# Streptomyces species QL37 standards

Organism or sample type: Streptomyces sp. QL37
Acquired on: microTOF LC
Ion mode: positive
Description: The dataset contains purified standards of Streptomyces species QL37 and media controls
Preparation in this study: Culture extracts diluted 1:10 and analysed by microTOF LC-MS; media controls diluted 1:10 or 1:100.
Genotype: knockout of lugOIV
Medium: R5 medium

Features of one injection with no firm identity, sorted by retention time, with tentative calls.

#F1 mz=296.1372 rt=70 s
91.0513 (130, C2H7N2O2+), 92.0449 (26), 93.0713 (28), 95.0812 (48), 102.0908 (46, C5H12NO+), 105.0643 (38), 115.0328 (56), 120.0553 (31), 121.0615 (171, C3H9N2O3+), 122.0651 (60), 123.0746 (33), 125.0966 (24), 128.0553 (32), 136.0712 (39), 137.0406 (24), 147.0451 (71, C9H7O2+), 153.0641 (39), 158.0589 (100, C10H8NO+), 160.0736 (53), 161.0707 (133, C9H9N2O+), 162.0622 (56), 163.0402 (43, C9H7O3+), 164.0922 (999), 164.9967 (45), 165.0950 (54), 168.0570 (35), 169.1328 (31), 177.0611 (26), 197.1277 (95, C10H17N2O2+ loss of C2HN3O2), 208.0031 (115), 216.0536 (24), 231.1164 (50), 252.0404 (47), 255.0855 (35), 279.1372 (43), 296.1355 (111, precursor)
Best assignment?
Tentative composition C12H18N5O4+. A better scan would help confirm this.

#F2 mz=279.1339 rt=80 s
91.0530 (25), 93.0662 (31), 103.0512 (41, C3H7N2O2+), 121.0632 (847, C8H9O+), 122.0675 (45), 138.0914 (63, C8H12NO+), 147.0897 (999), 148.0922 (100), 180.1010 (20)
Best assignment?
Tentative composition C14H19N2O4+. A better scan would help confirm this.
Possible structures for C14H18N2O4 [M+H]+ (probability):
  alpha-ribazole, Cc1cc2ncn(C3OC(CO)C(O)C3O)c2cc1C (29%)
  none of these (71%)

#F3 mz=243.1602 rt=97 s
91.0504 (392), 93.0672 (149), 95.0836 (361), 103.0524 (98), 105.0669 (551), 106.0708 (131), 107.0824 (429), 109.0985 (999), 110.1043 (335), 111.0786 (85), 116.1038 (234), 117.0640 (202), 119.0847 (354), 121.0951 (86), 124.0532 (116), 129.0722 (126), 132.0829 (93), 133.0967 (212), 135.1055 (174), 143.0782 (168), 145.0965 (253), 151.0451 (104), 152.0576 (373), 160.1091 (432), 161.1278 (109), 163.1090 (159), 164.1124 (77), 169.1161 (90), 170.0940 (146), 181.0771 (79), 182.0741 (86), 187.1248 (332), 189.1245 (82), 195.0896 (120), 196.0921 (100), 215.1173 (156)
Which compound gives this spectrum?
Tentative composition C13H23O4+. Much of the strong signal is not assigned to this ion.

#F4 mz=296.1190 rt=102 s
100.0757 (57, C5H10NO+), 121.0586 (30), 135.0649 (181, C6H7N4+), 148.0554 (58), 149.0638 (89, C6H13O2S+), 165.0230 (348, C6H5N4S+), 166.0253 (63), 173.0804 (33), 174.0785 (68, C8H8N5+), 179.0384 (43, C7H7N4S+), 186.0915 (40), 187.0963 (31), 188.0977 (48), 194.0479 (161, C7H8N5S+), 197.0352 (240), 200.0970 (75, C7H14N5S+ loss of C5H4O2), 202.0947 (30), 211.0485 (37), 212.0596 (85, C7H10N5OS+ loss of C5H8O), 214.1078 (190, C11H12N5+ loss of CH6O2S), 215.1050 (60), 216.0916 (64, C7H14N5OS+ loss of C5H4O), 226.1072 (32), 230.0651 (37), 231.0709 (83, C11H11N4S+ loss of CH7NO2), 232.0798 (46), 233.0768 (38), 245.0707 (43), 246.0808 (999, C11H12N5S+ loss of CH6O2), 247.0842 (154), 248.0903 (107), 260.0976 (112, C12H14N5S+ loss of 2 H2O), 263.0849 (325), 264.0893 (88), 265.0912 (38), 278.1087 (135, C12H16N5OS+ loss of H2O)
Which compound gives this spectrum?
Tentative composition C12H18N5O2S+.

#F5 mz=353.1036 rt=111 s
239.0763 (104), 247.0773 (151, C17H11O2+), 248.0777 (94), 249.0738 (51, C13H13O5+), 250.0594 (124), 251.0735 (81), 252.0710 (83), 253.0807 (49), 254.0558 (79), 261.0876 (58), 264.0823 (60), 265.0878 (767, C17H13O3+ loss of C3H4O3), 266.0929 (181), 267.0772 (77), 268.0792 (76), 269.0829 (612, C16H13O4+ loss of C4H4O2), 270.0881 (147), 274.0649 (75), 275.0670 (57, C18H11O3+ loss of C2H6O3), 276.0788 (110), 277.0852 (47, C18H13O3+ loss of C2H4O3), 278.0588 (90), 279.0891 (51), 283.0962 (75, C17H15O4+ loss of C3H2O2), 289.0877 (111, C19H13O3+ loss of CH2O2 + H2O), 291.0978 (119), 292.0768 (315), 293.0822 (999, C18H13O4+ loss of C2H4O2), 294.0845 (170), 295.0865 (49), 296.0686 (52), 307.0972 (386, C19H15O4+ loss of CH2O2), 308.1002 (96), 311.0945 (301, C18H15O5+ loss of C2H2O), 317.0853 (93), 335.0965 (250)
Best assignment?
Tentatively COc1cccc2c1C(=O)c1c(O)cc3c(c1C2=O)C(=O)CC(C)(O)C3 or a related isomer (C20H16O6, [M+H]+).
Possible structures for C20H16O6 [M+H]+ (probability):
  COc1cccc2c1C(=O)c1c(O)cc3c(c1C2=O)C(=O)CC(C)(O)C3 (10%)
  none of these (90%)

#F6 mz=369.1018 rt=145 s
147.0387 (74), 177.0558 (477, C10H9O3+), 215.0689 (74, C13H11O3+), 239.0719 (410, C15H11O3+), 240.0695 (100), 243.0705 (165), 253.0833 (83, C16H13O3+), 261.0949 (80), 263.0705 (183, C17H11O3+), 267.0772 (219), 277.0833 (104, C18H13O3+ loss of C2H4O4), 279.0963 (95), 280.0786 (130), 281.0747 (97), 291.0866 (173), 292.0797 (319), 293.0881 (111), 294.0623 (150), 295.0930 (102, C18H15O4+ loss of C2H2O3), 307.0967 (467, C19H15O4+ loss of CH2O3), 308.0881 (134), 309.0769 (999, C18H13O5+ loss of C2H4O2), 310.0813 (204), 318.0557 (94), 319.0978 (143), 320.0954 (77), 323.0918 (299, C19H15O5+ loss of CH2O2), 327.0901 (305), 328.0990 (94), 333.0785 (150, C20H13O5+ loss of 2 H2O), 337.1073 (257), 338.1102 (123), 350.1485 (198), 351.0879 (452, C20H15O6+ loss of H2O), 352.0938 (195), 353.1016 (172)
What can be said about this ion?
Tentative composition C20H17O7+.

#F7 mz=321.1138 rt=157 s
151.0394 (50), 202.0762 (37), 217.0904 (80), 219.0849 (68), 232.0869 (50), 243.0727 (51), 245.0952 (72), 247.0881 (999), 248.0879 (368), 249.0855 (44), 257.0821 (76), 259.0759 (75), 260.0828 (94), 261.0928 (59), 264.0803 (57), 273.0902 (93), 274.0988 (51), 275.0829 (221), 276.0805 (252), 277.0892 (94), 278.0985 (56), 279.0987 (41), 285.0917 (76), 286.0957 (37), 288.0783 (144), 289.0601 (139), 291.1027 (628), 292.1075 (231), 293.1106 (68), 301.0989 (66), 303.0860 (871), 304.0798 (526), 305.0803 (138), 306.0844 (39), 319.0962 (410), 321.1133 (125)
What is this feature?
Likely formula C20H16O4 ([M+H]+, ion C20H17O4+). Much of the strong signal is not assigned to this ion.

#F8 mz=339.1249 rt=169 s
232.0906 (41), 245.0995 (62), 248.0861 (105), 249.0909 (270, C17H13O2+ loss of C3H6O3), 250.0981 (41), 251.1044 (34), 260.0839 (33), 261.0906 (42, C18H13O2+ loss of C2H6O3), 262.0968 (37), 263.1078 (999, C18H15O2+ loss of C2H4O3), 264.1087 (221), 265.1091 (36), 273.0920 (175, C19H13O2+ loss of CH6O3), 274.0958 (33), 275.1069 (67, C19H15O2+ loss of CH2O2 + H2O), 276.0855 (40), 277.0935 (53), 278.0934 (73), 279.1021 (119, C18H15O3+ loss of C2H4O2), 280.1036 (30), 287.1052 (58), 288.1165 (387), 289.1161 (116), 290.1079 (32), 291.1010 (164, C19H15O3+ loss of CH4O2), 292.1057 (52), 293.1186 (113, C19H17O3+ loss of CH2O2), 297.1118 (48, C18H17O4+ loss of C2H2O), 303.1023 (33), 304.0833 (30), 306.1260 (965), 307.1288 (210), 308.1313 (39), 319.1027 (62), 321.1133 (53, C20H17O4+ loss of H2O), 337.1426 (87)
Which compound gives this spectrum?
Likely formula C20H18O5 ([M+H]+, ion C20H19O5+).

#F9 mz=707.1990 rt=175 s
237.0965 (193), 261.0881 (191, C18H13O2+), 276.1181 (144), 278.0952 (166), 279.1053 (203), 280.1120 (239), 289.0885 (158), 291.1007 (149, C19H15O3+), 303.1011 (154, C20H15O3+), 304.1088 (737), 305.1008 (190), 320.1134 (151), 322.1220 (329), 323.1038 (121, C23H15O2+), 324.0518 (449), 325.0536 (746), 326.0537 (252), 349.0552 (716), 350.0578 (282), 351.0690 (196), 367.0664 (999), 368.0653 (440), 597.1095 (183), 598.1187 (117), 601.1667 (119), 611.1573 (211, C38H27O6S+ loss of C2H8O4), 616.1218 (155), 625.1664 (124, C39H29O6S+ loss of CH6O4), 628.1588 (122), 629.1657 (293, C38H29O7S+ loss of C2H6O3), 630.1568 (155), 653.1681 (552, C40H29O7S+ loss of 3 H2O), 654.1642 (259), 671.1799 (277, C40H31O8S+ loss of 2 H2O), 672.1897 (271), 690.1965 (112)
Best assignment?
[M+H]+ of C40H34O10S; best candidate, uncertain: Thioangucycline C, COc1cccc2c1C(=O)c1c(Sc3cc4c(c5c3C(O)c3c(OC)cccc3C5O)C(=O)CC(C)(O)C4)cc3c(c1C2=O)C(=O)CC(C)(O)C3.
Possible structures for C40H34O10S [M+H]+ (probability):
  Thioangucycline C, COc1cccc2c1C(=O)c1c(Sc3cc4c(c5c3C(O)c3c(OC)cccc3C5O)C(=O)CC(C)(O)C4)cc3c(c1C2=O)C(=O)CC(C)(O)C3 (56%)
  none of these (44%)

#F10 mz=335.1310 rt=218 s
232.0884 (61), 245.0927 (27), 257.0965 (20), 260.0850 (320), 261.0893 (79), 271.0777 (557, C19H11O2+ loss of C2H8O2), 272.0841 (196), 273.0807 (72), 275.1088 (523, C19H15O2+ loss of C2H4O2), 276.1089 (136), 285.0911 (33), 286.0984 (26), 288.0793 (241), 289.0873 (172, C19H13O3+ loss of C2H6O), 290.0924 (25), 303.1043 (999, C20H15O3+ loss of CH4O), 304.1063 (352), 305.1089 (61), 319.0931 (35), 320.1010 (25)
Which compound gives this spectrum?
Likely formula C21H18O4 ([M+H]+, ion C21H19O4+).

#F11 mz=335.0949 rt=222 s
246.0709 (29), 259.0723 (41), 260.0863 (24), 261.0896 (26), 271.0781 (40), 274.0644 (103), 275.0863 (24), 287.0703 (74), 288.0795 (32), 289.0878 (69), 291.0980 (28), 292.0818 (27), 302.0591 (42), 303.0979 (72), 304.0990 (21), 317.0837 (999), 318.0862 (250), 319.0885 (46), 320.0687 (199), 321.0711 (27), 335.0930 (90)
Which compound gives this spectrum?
Likely iron adduct ion: FeC16H23O4+.

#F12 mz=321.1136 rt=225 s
232.0900 (77), 233.0895 (38), 243.0798 (43, C18H11O+ loss of C2H6O3), 245.0962 (93, C18H13O+ loss of C2H4O3), 246.0922 (40), 248.0825 (172), 259.0736 (101, C18H11O2+ loss of C2H6O2), 260.0845 (205), 261.0922 (86, C18H13O2+ loss of C2H4O2), 262.1013 (41), 263.0757 (74), 265.1076 (34), 271.0747 (117, C19H11O2+ loss of CH6O2), 273.0787 (32), 275.0901 (130), 276.0862 (117), 277.0974 (79), 278.0941 (90), 279.1044 (165, C18H15O3+ loss of C2H2O), 280.1028 (53), 285.0916 (42, C20H13O2+ loss of 2 H2O), 288.0789 (224), 289.0876 (234, C19H13O3+ loss of CH4O), 290.1096 (67), 291.0996 (425, C19H15O3+ loss of CH2O), 292.1051 (128), 293.1170 (395, C19H17O3+ loss of CO), 294.1182 (83), 303.1005 (253, C20H15O3+ loss of H2O), 304.0971 (67), 305.0986 (107), 306.0902 (401), 307.0909 (105), 318.1138 (35), 319.1013 (54), 321.1151 (999, precursor)
Identity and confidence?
Likely formula C20H16O4 ([M+H]+, ion C20H17O4+).

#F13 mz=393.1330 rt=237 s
145.0627 (51), 149.0630 (52), 173.0565 (58), 245.0991 (33), 246.1061 (45), 248.0832 (55), 259.1075 (54), 262.0975 (121), 272.0851 (34), 273.0913 (77, C19H13O2+), 274.0983 (75), 276.0842 (56), 277.1223 (358, C19H17O2+), 278.1272 (76), 285.0900 (33), 287.1097 (138, C20H15O2+), 288.1089 (34), 289.0935 (38), 290.0945 (124), 291.1019 (999, C19H15O3+), 292.1059 (226), 300.0778 (92), 301.0904 (38), 305.1175 (623, C20H17O3+ loss of C3H4O3), 306.1219 (140), 314.0985 (44), 315.1021 (457, C21H15O3+ loss of C2H6O3), 316.1069 (116), 319.1020 (39), 332.1024 (35), 333.1134 (384, C21H17O4+ loss of C2H4O2), 334.1175 (66), 342.0965 (40), 347.1327 (40), 357.1099 (87, C23H17O4+ loss of 2 H2O), 375.1216 (35)
What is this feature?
Tentative composition C23H21O6+.

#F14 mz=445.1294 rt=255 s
95.0111 (51), 214.1571 (30), 249.1082 (27), 259.1018 (59), 264.0934 (27), 272.0776 (46), 276.0849 (30), 279.1006 (46), 287.1035 (70), 289.0923 (44), 291.1017 (999), 292.1055 (292), 293.1059 (35), 298.0598 (29), 300.0916 (80), 303.1045 (270, C20H15O3+), 304.1051 (47), 306.1062 (28), 313.1161 (32), 314.1025 (38), 315.1045 (136, C21H15O3+), 316.1078 (34), 317.0836 (269, C20H13O4+), 318.0872 (125), 319.0997 (88, C20H15O4+), 320.1029 (44), 331.0894 (125), 332.0926 (27), 341.0791 (49), 359.0927 (112), 377.0898 (45), 378.1003 (31), 399.1239 (62, C23H20NaO5+ loss of CH2O2), 409.1052 (144), 410.1134 (38), 427.1200 (65, C24H20NaO6+ loss of H2O)
What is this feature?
Tentative composition C24H22NaO7+. Another ion of the same compound would help confirm this.

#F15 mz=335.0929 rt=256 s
105.0319 (47, C7H5O+), 133.0267 (58, C8H5O2+), 160.0425 (91), 163.0381 (344, C9H7O3+), 221.1005 (60), 227.1551 (46), 230.0524 (88), 247.0729 (80, C17H11O2+ loss of C3H4O3), 248.0799 (83), 250.0922 (53), 261.0881 (142, C18H13O2+ loss of C2H2O3), 263.0754 (83), 264.0668 (55), 271.0742 (52, C19H11O2+ loss of CH2O2 + H2O), 273.0887 (107, C19H13O2+ loss of CH2O3), 276.0795 (263), 277.0820 (105), 279.1084 (53), 288.1114 (50), 289.0865 (160, C19H13O3+ loss of CH2O2), 291.0975 (138), 292.0811 (180), 293.0953 (91), 295.1183 (60), 303.0994 (76), 304.0721 (396), 305.0829 (65, C19H13O4+ loss of CH2O), 306.0914 (107), 307.0970 (367, C19H15O4+ loss of CO), 317.0822 (218, C20H13O4+ loss of H2O), 318.0862 (82), 319.0919 (999), 320.0918 (276), 321.1067 (58), 333.1140 (131), 335.0941 (163, precursor)
Identity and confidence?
Tentative composition C20H15O5+.
Possible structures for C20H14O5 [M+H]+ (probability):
  Isosalvipuberulin, Cc1c2c(cc3c1C(c1ccoc1)OC3=O)C1=C(CC=C2)C(=O)OC1 (8%)
  Dugesin B, Cc1c2c(cc3c1C(c1ccoc1)OC3=O)C1=C(C=CC2)C(=O)OC1 (3%)
  none of these (89%)

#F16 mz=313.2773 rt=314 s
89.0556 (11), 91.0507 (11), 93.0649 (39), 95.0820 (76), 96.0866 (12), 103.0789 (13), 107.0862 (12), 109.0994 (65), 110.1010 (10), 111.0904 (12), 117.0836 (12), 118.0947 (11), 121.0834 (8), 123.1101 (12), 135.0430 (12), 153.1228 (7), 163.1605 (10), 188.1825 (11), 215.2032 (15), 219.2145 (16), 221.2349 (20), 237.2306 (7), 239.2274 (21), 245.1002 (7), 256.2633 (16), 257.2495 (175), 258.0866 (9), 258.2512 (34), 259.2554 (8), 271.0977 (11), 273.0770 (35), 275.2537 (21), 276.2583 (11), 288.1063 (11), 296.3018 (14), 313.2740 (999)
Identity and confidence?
Tentative composition C19H37O3+. A better scan would help confirm this.
